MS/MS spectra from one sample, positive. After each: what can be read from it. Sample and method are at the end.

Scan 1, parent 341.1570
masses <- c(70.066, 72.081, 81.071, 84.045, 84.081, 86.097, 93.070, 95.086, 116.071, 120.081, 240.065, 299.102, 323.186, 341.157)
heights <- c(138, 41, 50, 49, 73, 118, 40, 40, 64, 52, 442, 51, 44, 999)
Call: By mass alone: 120.081 C8H10N+, 116.071 C5H10NO2+, 95.086 C7H11+, 93.070 C7H9+, 86.097 C5H12N+, 84.081 C5H10N+, 84.045 C4H6NO+, 81.071 C6H9+, 72.081 C4H10N+, 70.066 C4H8N+. No formula scored well. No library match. RT 8.8 min.

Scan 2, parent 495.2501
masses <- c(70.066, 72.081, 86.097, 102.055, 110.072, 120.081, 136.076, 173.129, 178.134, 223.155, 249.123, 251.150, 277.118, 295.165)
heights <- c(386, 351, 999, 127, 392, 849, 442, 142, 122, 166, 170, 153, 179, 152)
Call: By mass alone: 173.129 C8H17N2O2+, 136.076 C8H10NO+, 120.081 C8H10N+, 110.072 C5H8N3+, 102.055 C4H8NO2+, 86.097 C5H12N+, 72.081 C4H10N+, 70.066 C4H8N+. No formula scored well. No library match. RT 7.9 min.

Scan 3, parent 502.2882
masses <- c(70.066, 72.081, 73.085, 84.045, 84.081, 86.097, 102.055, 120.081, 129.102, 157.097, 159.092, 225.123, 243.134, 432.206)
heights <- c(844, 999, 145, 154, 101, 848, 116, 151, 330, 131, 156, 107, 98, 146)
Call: By mass alone: 159.092 C10H11N2+, 157.097 C7H13N2O2+, 129.102 C6H13N2O+, 120.081 C8H10N+, 102.055 C4H8NO2+, 86.097 C5H12N+, 84.081 C5H10N+, 84.045 C4H6NO+, 72.081 C4H10N+, 70.066 C4H8N+. No formula scored well. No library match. RT 8.1 min.

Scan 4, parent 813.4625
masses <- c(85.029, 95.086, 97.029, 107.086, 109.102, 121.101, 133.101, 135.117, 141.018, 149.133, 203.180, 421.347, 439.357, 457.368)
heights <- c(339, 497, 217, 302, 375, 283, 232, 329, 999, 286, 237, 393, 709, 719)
annotation <- c("C4H5O2+", "C7H11+", "C5H5O2+", "C8H11+", "C8H13+", "C9H13+", "C10H13+", "C10H15+", "C6H5O4+", "C11H17+", "C15H23+", "C30H45O+", "C30H47O2+", "C30H49O3+")
Call: Tentatively Kudzusaponin SA1, CC1(C)CC2C3=CCC4C5(C)CCC(OC6OC(C(=O)O)C(O)C(O)C6OC6OC(CO)C(O)C(O)C6O)C(C)(CO)C5CCC4(C)C3(C)CCC2(C)C(O)C1O or a related isomer (C42H68O15, [M+H]+). Confidence 0.52. RT 9.6 min.
Ranked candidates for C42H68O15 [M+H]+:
0.09 Kudzusaponin SA1, CC1(C)CC2C3=CCC4C5(C)CCC(OC6OC(C(=O)O)C(O)C(O)C6OC6OC(CO)C(O)C(O)C6O)C(C)(CO)C5CCC4(C)C3(C)CCC2(C)C(O)C1O
0.05 CC1(CO)CCC2(CO)C(O)CC3(C)C(=CCC4C5(C)CCC(OC6OC(C(=O)O)C(O)C(OC7OC(CO)C(O)C(O)C7O)C6O)C(C)(C)C5CCC43C)C2C1
0.86 not listed

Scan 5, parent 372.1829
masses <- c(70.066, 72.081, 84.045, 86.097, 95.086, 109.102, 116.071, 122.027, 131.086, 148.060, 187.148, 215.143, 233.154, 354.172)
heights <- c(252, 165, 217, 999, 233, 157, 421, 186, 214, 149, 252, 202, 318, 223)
annotation <- c("C4H8N+", "C4H10N+", "C4H6NO+", "C5H12N+", "C7H11+", "C8H13+", "C5H10NO2+", NA, "C10H11+", "C5H10NO4+", "C14H19+", "C15H19O+", "C15H21O2+", NA)
Call: Best ion formula, uncertain: C21H26NO5+. Confidence 0.78. RT 8.7 min.

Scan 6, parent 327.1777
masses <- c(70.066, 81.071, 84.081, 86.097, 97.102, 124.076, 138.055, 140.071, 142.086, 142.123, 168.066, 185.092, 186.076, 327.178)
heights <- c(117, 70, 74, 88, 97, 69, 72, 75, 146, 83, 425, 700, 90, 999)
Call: By mass alone: 142.123 C8H16NO+, 142.086 C7H12NO2+, 140.071 C7H10NO2+, 138.055 C7H8NO2+, 124.076 C7H10NO+, 97.102 C7H13+, 86.097 C5H12N+, 84.081 C5H10N+, 81.071 C6H9+, 70.066 C4H8N+. No formula scored well. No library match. RT 8.7 min.

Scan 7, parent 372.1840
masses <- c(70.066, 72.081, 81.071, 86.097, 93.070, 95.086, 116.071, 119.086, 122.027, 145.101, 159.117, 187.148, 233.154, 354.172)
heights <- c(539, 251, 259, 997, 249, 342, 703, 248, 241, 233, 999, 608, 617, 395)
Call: Formula candidates: C18H30NO5S+ (score 0.65, explains 81%). Under C18H30NO5S+: peaks explained: 233.154 C15H21O2+, 187.148 C14H19+, 159.117 C12H15+, 145.101 C11H13+, 122.027 C3H8NO2S+, 119.086 C9H11+, 116.071 C5H10NO2+, 95.086 C7H11+, 93.070 C7H9+, 86.097 C5H12N+, 81.071 C6H9+, 72.081 C4H10N+, 70.066 C4H8N+. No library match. RT 8.8 min.

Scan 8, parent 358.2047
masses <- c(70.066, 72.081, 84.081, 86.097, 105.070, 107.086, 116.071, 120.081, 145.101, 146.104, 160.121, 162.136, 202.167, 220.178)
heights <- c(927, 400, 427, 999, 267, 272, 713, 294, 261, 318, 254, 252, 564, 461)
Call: Formula candidates: C18H32NO4S+ (score 0.56, explains 63%). Top candidate: [M+H]+ of C18H31NO4S. Under C18H32NO4S+: fragment formulas: 145.101 C11H13+, 120.081 C8H10N+, 116.071 C5H10NO2+, 107.086 C8H11+, 105.070 C8H9+, 86.097 C5H12N+, 84.081 C5H10N+, 72.081 C4H10N+, 70.066 C4H8N+. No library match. RT 8.7 min.

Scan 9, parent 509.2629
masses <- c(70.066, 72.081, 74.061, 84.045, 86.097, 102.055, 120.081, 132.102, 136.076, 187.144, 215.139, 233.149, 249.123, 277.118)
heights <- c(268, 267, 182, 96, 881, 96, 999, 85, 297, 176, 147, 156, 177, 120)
annotation <- c("C4H8N+", "C4H10N+", "C3H8NO+", "C4H6NO+", "C5H12N+", "C4H8NO2+", "C8H10N+", "C6H14NO2+", "C8H10NO+", "C9H19N2O2+", "C10H19N2O3+", "C10H21N2O4+", "C13H17N2O3+", "C14H17N2O4+")
Call: Best ion formula, uncertain: C24H37N4O8+. Confidence 0.67. RT 8.0 min.

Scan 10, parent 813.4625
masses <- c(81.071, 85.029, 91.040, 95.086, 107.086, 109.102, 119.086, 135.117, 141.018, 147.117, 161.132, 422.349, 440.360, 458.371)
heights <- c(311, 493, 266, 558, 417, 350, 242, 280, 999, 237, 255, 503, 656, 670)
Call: By mass alone: 161.132 C12H17+, 147.117 C11H15+, 135.117 C10H15+, 119.086 C9H11+, 109.102 C8H13+, 107.086 C8H11+, 95.086 C7H11+, 91.040 C3H7O3+, 85.029 C4H5O2+, 81.071 C6H9+. No formula scored well. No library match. RT 9.6 min.

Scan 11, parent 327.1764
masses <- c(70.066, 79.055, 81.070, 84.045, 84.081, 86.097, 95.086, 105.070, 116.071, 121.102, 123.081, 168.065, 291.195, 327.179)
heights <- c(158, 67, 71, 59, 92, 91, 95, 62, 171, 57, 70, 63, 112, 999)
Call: By mass alone: 123.081 C8H11O+, 121.102 C9H13+, 116.071 C5H10NO2+, 105.070 C8H9+, 95.086 C7H11+, 86.097 C5H12N+, 84.081 C5H10N+, 84.045 C4H6NO+, 81.070 C6H9+, 79.055 C6H7+, 70.066 C4H8N+. No formula scored well. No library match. RT 9.0 min.

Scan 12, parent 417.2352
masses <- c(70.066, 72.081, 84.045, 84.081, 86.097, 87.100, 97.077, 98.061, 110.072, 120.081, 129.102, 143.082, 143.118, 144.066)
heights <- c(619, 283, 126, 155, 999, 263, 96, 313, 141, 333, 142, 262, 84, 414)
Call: By mass alone: 144.066 C6H10NO3+, 143.118 C7H15N2O+, 143.082 C6H11N2O2+, 129.102 C6H13N2O+, 120.081 C8H10N+, 110.072 C5H8N3+, 98.061 C5H8NO+, 97.077 C5H9N2+, 86.097 C5H12N+, 84.081 C5H10N+, 84.045 C4H6NO+, 72.081 C4H10N+, 70.066 C4H8N+. No formula scored well. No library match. RT 7.9 min.

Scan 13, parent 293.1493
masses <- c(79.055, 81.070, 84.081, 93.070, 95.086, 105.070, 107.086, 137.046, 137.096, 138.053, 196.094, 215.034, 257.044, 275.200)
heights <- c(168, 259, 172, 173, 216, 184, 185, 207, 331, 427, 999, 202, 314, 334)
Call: By mass alone: 137.096 C9H13O+, 107.086 C8H11+, 105.070 C8H9+, 95.086 C7H11+, 93.070 C7H9+, 84.081 C5H10N+, 81.070 C6H9+, 79.055 C6H7+. No formula scored well. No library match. RT 9.0 min.

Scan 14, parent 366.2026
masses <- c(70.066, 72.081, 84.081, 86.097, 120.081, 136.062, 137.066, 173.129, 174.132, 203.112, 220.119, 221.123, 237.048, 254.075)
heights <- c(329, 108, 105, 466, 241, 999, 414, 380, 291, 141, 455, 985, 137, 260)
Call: Best ion formula, uncertain: C18H28N3O5+. RT 8.2 min.

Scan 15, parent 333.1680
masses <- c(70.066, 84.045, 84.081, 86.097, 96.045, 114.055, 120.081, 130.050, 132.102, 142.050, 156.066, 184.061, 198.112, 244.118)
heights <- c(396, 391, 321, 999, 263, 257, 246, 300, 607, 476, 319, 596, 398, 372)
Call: By mass alone: 156.066 C7H10NO3+, 142.050 C6H8NO3+, 132.102 C6H14NO2+, 130.050 C5H8NO3+, 120.081 C8H10N+, 114.055 C5H8NO2+, 96.045 C5H6NO+, 86.097 C5H12N+, 84.081 C5H10N+, 84.045 C4H6NO+, 70.066 C4H8N+. No formula scored well. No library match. RT 8.6 min.

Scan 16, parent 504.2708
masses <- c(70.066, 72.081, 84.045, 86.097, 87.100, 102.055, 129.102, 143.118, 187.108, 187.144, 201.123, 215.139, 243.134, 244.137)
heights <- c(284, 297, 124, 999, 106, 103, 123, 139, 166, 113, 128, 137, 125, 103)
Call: By mass alone: 143.118 C7H15N2O+, 129.102 C6H13N2O+, 102.055 C4H8NO2+, 86.097 C5H12N+, 84.045 C4H6NO+, 72.081 C4H10N+, 70.066 C4H8N+. Formula candidates: C26H38N3O7+ (score 0.27, explains 92%). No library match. RT 7.9 min.

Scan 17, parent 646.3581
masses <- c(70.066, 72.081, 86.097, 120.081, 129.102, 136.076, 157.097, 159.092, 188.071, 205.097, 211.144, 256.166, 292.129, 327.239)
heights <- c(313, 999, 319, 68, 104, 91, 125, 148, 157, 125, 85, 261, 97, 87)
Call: By mass alone: 159.092 C10H11N2+, 157.097 C7H13N2O2+, 136.076 C8H10NO+, 129.102 C6H13N2O+, 120.081 C8H10N+, 86.097 C5H12N+, 72.081 C4H10N+, 70.066 C4H8N+. No formula scored well. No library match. RT 8.3 min.

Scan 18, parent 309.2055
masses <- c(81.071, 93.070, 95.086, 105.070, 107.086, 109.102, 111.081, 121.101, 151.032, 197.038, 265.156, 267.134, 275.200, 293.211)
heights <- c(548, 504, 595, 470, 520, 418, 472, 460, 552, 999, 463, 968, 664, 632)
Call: By mass alone: 121.101 C9H13+, 111.081 C7H11O+, 109.102 C8H13+, 107.086 C8H11+, 105.070 C8H9+, 95.086 C7H11+, 93.070 C7H9+, 81.071 C6H9+. No formula scored well. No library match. RT 9.7 min.

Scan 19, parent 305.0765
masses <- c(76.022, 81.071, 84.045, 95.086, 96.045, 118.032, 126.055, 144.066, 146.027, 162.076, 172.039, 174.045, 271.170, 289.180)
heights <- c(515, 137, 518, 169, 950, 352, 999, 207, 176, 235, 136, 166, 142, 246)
annotation <- c(NA, "C6H9+", "C4H6NO+", NA, "C5H6NO+", NA, "C6H8NO2+", NA, NA, NA, "C10H6NO2+", NA, NA, NA)
Call: Ion C14H13N2O6+, likely [M+H]+ of C14H12N2O6; structure open. This scan alone may not settle the call. Confidence 0.91. RT 9.4 min.
Ranked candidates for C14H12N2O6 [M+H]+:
0.27 2-(2-oxo-1,2-dihydroquinoline-4-carboxamido)succinic acid, O=C(O)CC(NC(=O)c1cc(O)nc2ccccc12)C(=O)O
0.73 not listed

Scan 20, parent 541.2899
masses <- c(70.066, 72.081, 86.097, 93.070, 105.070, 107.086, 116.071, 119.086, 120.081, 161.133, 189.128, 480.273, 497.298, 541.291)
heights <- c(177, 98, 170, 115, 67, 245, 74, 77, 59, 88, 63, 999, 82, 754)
annotation <- c("C4H8N+", "C4H10N+", "C5H12N+", "C7H9+", "C8H9+", "C8H11+", "C5H10NO2+", "C9H11+", "C8H10N+", "C12H17+", "C13H17O+", "C27H39NNaO5+ loss of CH3NO2", "C27H42N2NaO5+ loss of CO2", "C28H42N2NaO7+ precursor")
Call: Tentatively COC1CCC=C(C)C(=O)Nc2ccc(O)c(c2)CC(C)CC(OC)C(O)C(C)C=C(C)C1OC(N)=O or a related isomer (C28H42N2O7, [M+Na]+). Confidence 0.51. RT 9.4 min.

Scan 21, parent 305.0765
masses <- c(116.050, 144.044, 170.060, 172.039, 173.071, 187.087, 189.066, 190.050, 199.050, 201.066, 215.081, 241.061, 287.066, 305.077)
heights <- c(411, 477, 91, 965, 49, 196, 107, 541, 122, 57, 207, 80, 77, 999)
annotation <- c("C8H6N+", "C9H6NO+", "C11H8NO+", "C10H6NO2+", "C10H9N2O+", "C11H11N2O+", "C10H9N2O2+", "C10H8NO3+", "C11H7N2O2+", "C11H9N2O2+", "C12H11N2O2+ loss of C2H2O4", "C13H9N2O3+ loss of CH2O2 + H2O", "C14H11N2O5+ loss of H2O", "C14H13N2O6+ precursor")
Call: Tentatively 2-(2-oxo-1,2-dihydroquinoline-4-carboxamido)succinic acid, O=C(O)CC(NC(=O)c1cc(O)nc2ccccc12)C(=O)O or a related isomer (C14H12N2O6, [M+H]+). Confidence 0.50. RT 9.4 min.
Ranked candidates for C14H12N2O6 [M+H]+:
0.30 2-(2-oxo-1,2-dihydroquinoline-4-carboxamido)succinic acid, O=C(O)CC(NC(=O)c1cc(O)nc2ccccc12)C(=O)O
0.70 not listed

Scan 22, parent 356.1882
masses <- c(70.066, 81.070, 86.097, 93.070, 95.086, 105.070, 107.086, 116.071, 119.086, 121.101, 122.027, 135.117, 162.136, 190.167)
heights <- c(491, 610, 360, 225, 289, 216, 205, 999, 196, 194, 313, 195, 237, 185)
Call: By mass alone: 135.117 C10H15+, 121.101 C9H13+, 119.086 C9H11+, 116.071 C5H10NO2+, 107.086 C8H11+, 105.070 C8H9+, 95.086 C7H11+, 93.070 C7H9+, 86.097 C5H12N+, 81.070 C6H9+. No formula scored well. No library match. RT 9.4 min.

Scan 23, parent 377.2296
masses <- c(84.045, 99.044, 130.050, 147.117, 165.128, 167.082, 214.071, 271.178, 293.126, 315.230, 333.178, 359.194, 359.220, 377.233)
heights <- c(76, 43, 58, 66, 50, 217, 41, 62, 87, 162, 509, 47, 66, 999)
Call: Precursor loses H2O to 359.220. By mass alone: 167.082 C8H11N2O2+, 165.128 C11H17O+, 147.117 C11H15+, 130.050 C5H8NO3+, 99.044 C5H7O2+, 84.045 C4H6NO+. No formula scored well. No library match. RT 9.9 min.

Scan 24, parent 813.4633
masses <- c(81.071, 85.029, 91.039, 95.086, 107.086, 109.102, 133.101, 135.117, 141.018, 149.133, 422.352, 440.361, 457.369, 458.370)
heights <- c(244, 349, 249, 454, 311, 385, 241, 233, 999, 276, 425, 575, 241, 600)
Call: By mass alone: 149.133 C11H17+, 135.117 C10H15+, 133.101 C10H13+, 109.102 C8H13+, 107.086 C8H11+, 95.086 C7H11+, 91.039 C3H7O3+, 85.029 C4H5O2+, 81.071 C6H9+. No formula scored well. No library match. RT 9.8 min.

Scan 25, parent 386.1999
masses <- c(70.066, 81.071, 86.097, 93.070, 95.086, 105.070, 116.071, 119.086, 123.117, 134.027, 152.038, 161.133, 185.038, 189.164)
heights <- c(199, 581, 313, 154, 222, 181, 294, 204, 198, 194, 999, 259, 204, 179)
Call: Formula candidates: C19H32NO5S+ (score 0.76, explains 95%). Top candidate: [M+H]+ of C19H31NO5S. Under C19H32NO5S+: fragment formulas: 189.164 C14H21+, 161.133 C12H17+, 152.038 C4H10NO3S+, 134.027 C4H8NO2S+, 123.117 C9H15+, 119.086 C9H11+, 116.071 C5H10NO2+, 105.070 C8H9+, 95.086 C7H11+, 93.070 C7H9+, 86.097 C5H12N+, 81.071 C6H9+, 70.066 C4H8N+. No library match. RT 9.1 min.

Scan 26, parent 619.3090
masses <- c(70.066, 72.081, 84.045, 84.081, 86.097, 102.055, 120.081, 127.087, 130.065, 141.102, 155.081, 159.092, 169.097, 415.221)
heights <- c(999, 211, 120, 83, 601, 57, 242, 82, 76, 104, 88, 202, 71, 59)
annotation <- c("C4H8N+", "C4H10N+", "C4H6NO+", "C5H10N+", "C5H12N+", "C4H8NO2+", "C8H10N+", "C6H11N2O+", "C9H8N+", "C7H13N2O+", "C7H11N2O2+", "C10H11N2+", "C8H13N2O2+", NA)
Call: Ion C29H43N6O9+, likely [M+H]+ of C29H42N6O9; structure open. This scan alone may not settle the call. Confidence 0.84. RT 8.3 min.

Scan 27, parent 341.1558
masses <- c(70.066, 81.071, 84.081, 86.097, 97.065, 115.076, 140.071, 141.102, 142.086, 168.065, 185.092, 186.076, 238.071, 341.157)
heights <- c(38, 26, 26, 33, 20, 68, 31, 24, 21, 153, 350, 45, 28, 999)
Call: By mass alone: 142.086 C7H12NO2+, 141.102 C7H13N2O+, 140.071 C7H10NO2+, 115.076 C6H11O2+, 97.065 C6H9O+, 86.097 C5H12N+, 84.081 C5H10N+, 81.071 C6H9+, 70.066 C4H8N+. No formula scored well. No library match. RT 8.9 min.

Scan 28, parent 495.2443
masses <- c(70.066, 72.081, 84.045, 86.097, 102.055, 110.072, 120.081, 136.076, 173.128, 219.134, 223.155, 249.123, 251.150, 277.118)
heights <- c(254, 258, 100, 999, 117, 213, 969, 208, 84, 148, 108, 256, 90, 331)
annotation <- c("C4H8N+", "C4H10N+", "C4H6NO+", "C5H12N+", "C4H8NO2+", "C5H8N3+", "C8H10N+", "C8H10NO+", "C8H17N2O2+", "C9H19N2O4+", NA, "C13H17N2O3+", NA, "C14H17N2O4+")
Call: Ion C23H35N4O8+, likely [M+H]+ of C23H34N4O8; structure open. Confidence 0.76. RT 7.9 min.

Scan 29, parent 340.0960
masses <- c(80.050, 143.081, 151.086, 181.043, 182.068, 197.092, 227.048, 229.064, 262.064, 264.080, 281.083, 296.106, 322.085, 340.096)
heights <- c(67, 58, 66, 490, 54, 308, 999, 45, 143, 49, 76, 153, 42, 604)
annotation <- c("C5H6N+", "C6H11N2O2+", "C8H11N2O+", "C8H9N2OS+", NA, "C9H13N2O3+", "C9H11N2O3S+", "C9H13N2O3S+", "C12H12N3O2S+ loss of C2H6O3", "C12H14N3O2S+ loss of C2H4O3", NA, "C13H18N3O3S+ loss of CO2", "C14H16N3O4S+ loss of H2O", "C14H18N3O5S+ precursor")
Call: Best ion formula, uncertain: C14H18N3O5S+. Confidence 0.69. RT 9.5 min.

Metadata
Sample origin: Streptomyces clavuligerus
MS platform: Q Exactive
Genotype: nocE overexpression
Extract: methanol
Title: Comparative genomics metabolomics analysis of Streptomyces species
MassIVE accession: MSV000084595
